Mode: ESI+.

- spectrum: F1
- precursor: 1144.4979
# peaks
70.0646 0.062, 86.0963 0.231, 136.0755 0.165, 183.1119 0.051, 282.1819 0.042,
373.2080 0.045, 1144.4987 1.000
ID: Fragments with one fitting formula: 86.0963 C5H12N+, 70.0646 C4H8N+. No formula scored well. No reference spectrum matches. Retention 599 s.

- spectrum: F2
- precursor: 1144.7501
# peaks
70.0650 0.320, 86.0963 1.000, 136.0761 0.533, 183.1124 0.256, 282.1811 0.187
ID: Fragments with one fitting formula: 136.0761 C8H10NO+, 86.0963 C5H12N+, 70.0650 C4H8N+. No formula scored well. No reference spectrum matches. Retention 600 s.

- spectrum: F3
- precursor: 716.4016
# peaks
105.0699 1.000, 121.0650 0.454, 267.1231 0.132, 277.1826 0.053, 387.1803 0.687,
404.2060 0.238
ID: Tentative formulas, best first: C39H58NO11+ 0.53. Under C39H58NO11+: main product ions: 404.2060 C22H30NO6+, 387.1803 C22H27O6+, 267.1231 C14H19O5+, 121.0650 C8H9O+, 105.0699 C8H9+. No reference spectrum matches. Retention 611 s.

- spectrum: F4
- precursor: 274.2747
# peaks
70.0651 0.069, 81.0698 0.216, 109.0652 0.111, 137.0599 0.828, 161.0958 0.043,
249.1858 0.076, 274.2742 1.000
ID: Tentative formulas, best first: C16H36NO2+ 0.82. Under C16H36NO2+: fragments: 81.0698 C6H9+, 70.0651 C4H8N+. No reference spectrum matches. Retention 612 s.

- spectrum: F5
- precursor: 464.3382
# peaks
85.0282 0.482 "C4H5O2+", 93.0709 0.066 "C7H9+", 104.1069 0.900 "C5H14NO+", 105.1102 0.076, 119.0854 0.049 "C9H11+",
132.1022 0.215 "C6H14NO2+", 145.1008 0.068 "C11H13+", 462.3428 0.547, 464.3372 1.000 "precursor"
ID: Tentative composition C27H46NO5+. Estimated probability 0.66. Retention 723 s.

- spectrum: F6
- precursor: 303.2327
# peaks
91.0542 0.478 "C7H7+", 93.0699 0.270 "C7H9+", 105.0700 0.518 "C8H9+", 107.0854 0.132 "C8H11+", 117.0702 0.362 "C9H9+",
129.0703 0.224 "C10H9+", 131.0857 0.442 "C10H11+", 133.1015 0.184 "C10H13+", 143.0864 0.188 "C11H11+", 145.1015 0.301 "C11H13+",
147.1171 0.088 "C11H15+", 157.1019 0.173 "C12H13+", 171.1170 0.229 "C13H15+", 173.1327 0.144 "C13H17+", 175.1477 0.086 "C13H19+",
185.1337 0.084 "C14H17+", 301.2165 0.609, 303.2321 1.000 "precursor"
ID: Composition C20H31O2+; not identified further. Estimated probability 1.00. Retention 866 s.

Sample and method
Organism or sample type: Montastraea cavernosa
Instrument: impact II
Preparation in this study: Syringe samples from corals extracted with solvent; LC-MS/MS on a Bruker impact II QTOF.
This injection: treatment: control bag; material: coral syringe sample
Dataset: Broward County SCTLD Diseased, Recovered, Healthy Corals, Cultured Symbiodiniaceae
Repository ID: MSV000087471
